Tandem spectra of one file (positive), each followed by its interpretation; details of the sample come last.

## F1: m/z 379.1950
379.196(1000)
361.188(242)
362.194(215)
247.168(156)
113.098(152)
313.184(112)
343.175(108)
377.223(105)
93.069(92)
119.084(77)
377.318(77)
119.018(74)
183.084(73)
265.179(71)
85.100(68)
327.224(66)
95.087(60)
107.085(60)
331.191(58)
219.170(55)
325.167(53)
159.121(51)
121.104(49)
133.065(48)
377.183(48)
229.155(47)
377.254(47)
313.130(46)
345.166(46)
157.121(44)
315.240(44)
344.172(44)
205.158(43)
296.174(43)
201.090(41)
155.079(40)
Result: [M+H]+ of C18H26N4O5; a weak lead is 12-[(4-nitro-2,1,3-benzoxadiazol-7-yl)amino]dodecanoic acid, O=C(O)CCCCCCCCCCCNc1ccc([N+](=O)[O-])c2nonc12 or something close to it. Estimated probability 0.68. Retention 6.0 min.
Assigned peaks: 85.100 = C6H13+; 93.069 = C7H9+; 107.085 = C8H11+; 119.084 = C9H11+; 133.065 = C9H9O+; 157.121 = C9H17O2+; 201.090 = C13H13O2+; 205.158 = C14H21O+; 219.170 = C10H23N2O3+; 229.155 = C11H21N2O3+; 247.168 = C16H23O2+; 265.179 = C16H25O3+; 313.130 = C16H17N4O3+ (loss of C2H10O2); 313.184 = C14H25N4O4+ (loss of C4H2O); 325.167 = C18H21N4O2+ (loss of 3 H2O); 343.175 = C18H23N4O3+ (loss of 2 H2O); 361.188 = C18H25N4O4+ (loss of H2O); 379.196 = C18H27N4O5+ precursor
Structure candidates for C18H26N4O5 [M+H]+, most likely first: 12-[(4-nitro-2,1,3-benzoxadiazol-7-yl)amino]dodecanoic acid, O=C(O)CCCCCCCCCCCNc1ccc([N+](=O)[O-])c2nonc12 0.68; none of these 0.32

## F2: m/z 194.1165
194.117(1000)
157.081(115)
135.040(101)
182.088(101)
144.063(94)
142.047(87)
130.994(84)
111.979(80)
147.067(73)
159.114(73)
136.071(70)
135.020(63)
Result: Best ion formula, uncertain: C11H16NO2+. Retention 6.0 min.

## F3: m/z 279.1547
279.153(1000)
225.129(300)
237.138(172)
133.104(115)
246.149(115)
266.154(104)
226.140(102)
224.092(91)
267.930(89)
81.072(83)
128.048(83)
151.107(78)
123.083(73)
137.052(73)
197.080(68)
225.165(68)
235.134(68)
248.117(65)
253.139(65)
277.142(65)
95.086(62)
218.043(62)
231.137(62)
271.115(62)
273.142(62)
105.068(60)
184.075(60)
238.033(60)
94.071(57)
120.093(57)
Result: Best ion formula, uncertain: C14H24NaO4+. This scan alone may not settle the call. Retention 6.1 min.

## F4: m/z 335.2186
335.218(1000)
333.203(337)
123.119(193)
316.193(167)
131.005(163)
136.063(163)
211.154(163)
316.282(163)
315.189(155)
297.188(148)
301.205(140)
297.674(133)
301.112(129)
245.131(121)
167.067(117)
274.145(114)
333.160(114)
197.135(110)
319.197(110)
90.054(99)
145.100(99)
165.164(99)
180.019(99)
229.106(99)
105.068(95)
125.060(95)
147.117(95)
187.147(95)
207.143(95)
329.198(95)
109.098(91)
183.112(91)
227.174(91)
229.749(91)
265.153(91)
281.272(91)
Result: Composition C20H31O4+; not identified further. This scan alone may not settle the call. Much of the strong signal is not assigned to this ion. Retention 6.1 min.

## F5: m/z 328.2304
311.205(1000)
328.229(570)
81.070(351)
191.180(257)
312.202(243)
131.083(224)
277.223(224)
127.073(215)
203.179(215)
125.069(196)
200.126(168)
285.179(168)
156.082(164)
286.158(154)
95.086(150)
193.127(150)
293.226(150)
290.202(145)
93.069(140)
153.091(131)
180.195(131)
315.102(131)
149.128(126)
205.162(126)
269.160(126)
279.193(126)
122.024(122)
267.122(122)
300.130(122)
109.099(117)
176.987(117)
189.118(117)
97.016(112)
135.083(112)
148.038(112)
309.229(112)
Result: Best ion formula, uncertain: C18H34NO2S+. This scan alone may not settle the call. Retention 6.1 min.

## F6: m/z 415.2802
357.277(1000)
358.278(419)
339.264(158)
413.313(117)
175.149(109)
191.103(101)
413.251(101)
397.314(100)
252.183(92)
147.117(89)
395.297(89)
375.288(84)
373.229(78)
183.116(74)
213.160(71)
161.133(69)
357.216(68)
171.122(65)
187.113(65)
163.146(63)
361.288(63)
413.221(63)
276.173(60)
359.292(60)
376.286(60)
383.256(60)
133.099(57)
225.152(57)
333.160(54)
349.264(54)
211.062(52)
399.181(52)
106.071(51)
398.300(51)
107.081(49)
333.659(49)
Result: [M+Na]+ of C24H40O4; a weak lead is Deoxycholic acid, CC(CCC(=O)O)C1CCC2C3CCC4CC(O)CCC4(C)C3CC(O)C12C or something close to it. Likely class: Steroids and steroid derivatives. Estimated probability 0.56. Retention 6.1 min.
Assigned peaks: 147.117 = C11H15+; 161.133 = C12H17+; 175.149 = C13H19+; 183.116 = C14H15+; 187.113 = C13H15O+; 191.103 = C10H16NaO2+; 383.256 = C23H36NaO3+ (loss of CH4O)
Structure candidates for C24H40O4 [M+Na]+, most likely first: ChenoDeoxyCholic acid, CC(CCC(=O)O)C1CCC2C3C(O)CC4CC(O)CCC4(C)C3CCC12C 0.07; Deoxycholic acid, CC(CCC(=O)O)C1CCC2C3CCC4CC(O)CCC4(C)C3CC(O)C12C 0.05; none of these 0.88

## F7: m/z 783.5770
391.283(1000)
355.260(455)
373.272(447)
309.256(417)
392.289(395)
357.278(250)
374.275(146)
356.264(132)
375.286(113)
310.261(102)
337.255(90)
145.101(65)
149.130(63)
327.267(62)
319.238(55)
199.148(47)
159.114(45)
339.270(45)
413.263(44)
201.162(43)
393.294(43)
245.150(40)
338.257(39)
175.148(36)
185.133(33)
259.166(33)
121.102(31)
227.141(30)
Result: Best ion formula, uncertain: C48H79O8+. This scan alone may not settle the call. Estimated probability 0.77. Retention 6.2 min.
Assigned peaks: 145.101 = C11H13+; 149.130 = C11H17+; 199.148 = C15H19+; 201.162 = C15H21+; 309.256 = C23H33+; 319.238 = C24H31+; 327.267 = C23H35O+; 339.270 = C24H35O+; 355.260 = C24H35O2+; 357.278 = C24H37O2+; 373.272 = C24H37O3+; 375.286 = C24H39O3+; 391.283 = C24H39O4+; 413.263 = C26H37O4+

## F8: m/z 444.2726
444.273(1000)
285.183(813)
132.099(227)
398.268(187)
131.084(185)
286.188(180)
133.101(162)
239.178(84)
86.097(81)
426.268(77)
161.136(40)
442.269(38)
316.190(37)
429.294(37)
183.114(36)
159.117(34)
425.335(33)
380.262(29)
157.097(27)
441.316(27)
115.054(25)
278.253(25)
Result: Ion C26H38NO5+, likely [M+H]+ of C26H37NO5; structure open. Estimated probability 0.82. Retention 6.2 min.
Assigned peaks: 86.097 = C5H12N+; 131.084 = C10H11+; 133.101 = C10H13+; 159.117 = C12H15+; 183.114 = C14H15+; 239.178 = C18H23+; 285.183 = C19H25O2+; 316.190 = C19H26NO3+; 398.268 = C25H36NO3+ (loss of CH2O2); 444.273 = C26H38NO5+ precursor
Structure candidates for C26H37NO5 [M+H]+, most likely first: CCC(C)C(NC(=O)C(C)c1ccc2c(c1)CCC1C(C)(C(=O)O)CCCC21C)C(=O)O (in silico) 0.10; none of these 0.90

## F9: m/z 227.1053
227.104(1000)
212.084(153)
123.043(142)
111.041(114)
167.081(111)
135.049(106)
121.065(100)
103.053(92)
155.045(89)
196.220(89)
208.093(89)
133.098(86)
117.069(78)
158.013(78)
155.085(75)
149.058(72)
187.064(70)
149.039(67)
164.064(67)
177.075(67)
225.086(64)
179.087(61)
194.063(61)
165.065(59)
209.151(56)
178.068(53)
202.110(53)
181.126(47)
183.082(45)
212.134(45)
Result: Best ion formula, uncertain: C15H15O2+. Retention 6.2 min.

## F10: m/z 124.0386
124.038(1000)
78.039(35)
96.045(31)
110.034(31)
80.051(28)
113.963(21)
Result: Ion C6H6NO2+, likely [M+H]+ of C6H5NO2; structure open. Retention 6.2 min.

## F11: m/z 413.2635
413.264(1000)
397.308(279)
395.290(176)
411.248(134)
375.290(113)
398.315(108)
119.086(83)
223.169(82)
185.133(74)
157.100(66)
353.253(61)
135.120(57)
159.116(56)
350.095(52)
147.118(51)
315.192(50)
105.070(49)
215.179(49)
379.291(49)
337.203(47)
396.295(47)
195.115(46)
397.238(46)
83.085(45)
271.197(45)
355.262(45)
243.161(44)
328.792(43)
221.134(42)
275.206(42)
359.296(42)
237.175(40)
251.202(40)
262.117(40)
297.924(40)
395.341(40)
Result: Best ion formula, uncertain: C24H38NaO4+. This scan alone may not settle the call. Retention 6.3 min.

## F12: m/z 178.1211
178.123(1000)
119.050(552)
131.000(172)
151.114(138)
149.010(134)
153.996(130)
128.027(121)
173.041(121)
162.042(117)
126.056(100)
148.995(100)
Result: Best ion formula, uncertain: C11H16NO+. This scan alone may not settle the call. Retention 6.3 min.

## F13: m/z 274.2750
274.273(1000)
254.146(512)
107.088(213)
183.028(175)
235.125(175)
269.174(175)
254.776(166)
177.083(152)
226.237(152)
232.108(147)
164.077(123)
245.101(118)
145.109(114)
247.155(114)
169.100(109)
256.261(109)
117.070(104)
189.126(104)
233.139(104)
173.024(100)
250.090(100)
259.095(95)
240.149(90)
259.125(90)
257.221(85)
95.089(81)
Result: Best ion formula, uncertain: C16H36NO2+. This scan alone may not settle the call. Much of the strong signal is not assigned to this ion. Retention 6.3 min.

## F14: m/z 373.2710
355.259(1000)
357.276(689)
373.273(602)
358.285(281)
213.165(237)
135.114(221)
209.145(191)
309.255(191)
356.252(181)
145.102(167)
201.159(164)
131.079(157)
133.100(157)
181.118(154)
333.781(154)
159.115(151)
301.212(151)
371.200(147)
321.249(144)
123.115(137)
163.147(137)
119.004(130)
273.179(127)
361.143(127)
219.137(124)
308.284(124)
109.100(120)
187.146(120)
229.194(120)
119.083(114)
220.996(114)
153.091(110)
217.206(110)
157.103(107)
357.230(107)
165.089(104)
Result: Best ion formula, uncertain: C24H37O3+. Retention 6.3 min.

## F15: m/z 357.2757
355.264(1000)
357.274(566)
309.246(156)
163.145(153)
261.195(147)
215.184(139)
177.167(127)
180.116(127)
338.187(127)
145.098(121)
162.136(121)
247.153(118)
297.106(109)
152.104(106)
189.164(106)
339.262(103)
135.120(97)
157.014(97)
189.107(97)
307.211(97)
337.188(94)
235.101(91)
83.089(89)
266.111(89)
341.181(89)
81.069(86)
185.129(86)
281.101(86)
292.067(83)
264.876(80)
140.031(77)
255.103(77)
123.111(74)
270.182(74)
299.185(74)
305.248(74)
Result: Composition C24H37O2+; not identified further. This scan alone may not settle the call. Retention 6.3 min.

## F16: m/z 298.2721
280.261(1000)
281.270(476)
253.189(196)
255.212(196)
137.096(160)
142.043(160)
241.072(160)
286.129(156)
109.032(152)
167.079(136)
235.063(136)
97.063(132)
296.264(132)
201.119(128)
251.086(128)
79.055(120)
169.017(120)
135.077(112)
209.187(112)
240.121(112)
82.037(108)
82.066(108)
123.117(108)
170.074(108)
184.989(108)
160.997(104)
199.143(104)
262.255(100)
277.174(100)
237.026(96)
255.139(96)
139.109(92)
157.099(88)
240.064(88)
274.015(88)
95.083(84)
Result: Composition C18H36NO2+; not identified further. Retention 6.3 min.

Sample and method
Sample origin: Mus musculus
Mass spectrometer: maXis
Preparation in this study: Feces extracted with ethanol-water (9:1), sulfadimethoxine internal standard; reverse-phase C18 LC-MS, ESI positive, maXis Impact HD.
Strain: FVB
Time: 5 months
Genotype: Iga knockout
Material: feces
Treatment: high-fat diet
Health: FVB, NASH driven HCC, no IgA
Method: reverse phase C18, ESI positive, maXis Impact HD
Extract: ethanol-water (9:1)
Antibiotics: none
Title: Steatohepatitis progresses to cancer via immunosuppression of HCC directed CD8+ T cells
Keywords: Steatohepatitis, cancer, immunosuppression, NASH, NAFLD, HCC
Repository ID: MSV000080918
